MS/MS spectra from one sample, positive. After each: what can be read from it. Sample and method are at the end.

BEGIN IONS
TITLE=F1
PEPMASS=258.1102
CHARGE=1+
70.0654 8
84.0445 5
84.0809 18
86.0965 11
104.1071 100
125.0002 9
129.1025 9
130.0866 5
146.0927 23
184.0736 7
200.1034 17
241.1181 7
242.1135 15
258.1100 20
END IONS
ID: Best ion formula, uncertain: C8H21NO6P+. (p = 0.84). It comes off at 18 s.
Annotated peaks: 70.0654 = C4H8N+; 84.0445 = C4H6NO+; 84.0809 = C5H10N+; 86.0965 = C5H12N+; 104.1071 = C5H14NO+; 125.0002 = C2H6O4P+; 130.0866 = C6H12NO2+; 184.0736 = C5H15NO4P+ loss of C3H6O2; 258.1100 = precursor

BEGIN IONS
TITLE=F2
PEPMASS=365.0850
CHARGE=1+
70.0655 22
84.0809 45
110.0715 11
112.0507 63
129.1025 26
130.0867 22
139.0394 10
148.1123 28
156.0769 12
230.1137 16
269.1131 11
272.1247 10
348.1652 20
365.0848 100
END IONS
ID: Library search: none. Formula: undetermined. Low-mass fragments fit 156.0769 C6H10N3O2+, 148.1123 C10H14N+, 139.0394 C7H7O3+, 130.0867 C6H12NO2+, 129.1025 C6H13N2O+, 112.0507 C4H6N3O+, 110.0715 C5H8N3+, 84.0809 C5H10N+, 70.0655 C4H8N+. Possible markers: 110.0715 (histidine immonium), 84.0809 (lysine or pipecolate immonium), 70.0655 (proline immonium). It comes off at 19 s.

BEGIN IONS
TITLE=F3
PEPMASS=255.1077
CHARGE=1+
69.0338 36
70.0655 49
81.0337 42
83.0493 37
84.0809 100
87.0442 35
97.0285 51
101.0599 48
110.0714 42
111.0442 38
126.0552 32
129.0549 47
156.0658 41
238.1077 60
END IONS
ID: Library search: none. Formula: undetermined. Low-mass fragments fit 156.0658 C7H10NO3+, 126.0552 C6H8NO2+, 110.0714 C5H8N3+, 101.0599 C5H9O2+, 87.0442 C4H7O2+, 84.0809 C5H10N+, 70.0655 C4H8N+. Possible markers: 110.0714 (histidine immonium), 84.0809 (lysine or pipecolate immonium), 70.0655 (proline immonium). It comes off at 19 s.

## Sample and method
Source: Homo sapiens
MS platform: Q Exactive
Preparation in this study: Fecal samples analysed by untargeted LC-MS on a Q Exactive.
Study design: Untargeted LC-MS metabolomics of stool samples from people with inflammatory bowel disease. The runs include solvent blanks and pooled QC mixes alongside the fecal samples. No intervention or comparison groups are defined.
Clinical group: inflammatory bowel disease
Material: feces
Title: IBD Stool Samples Metabolomics
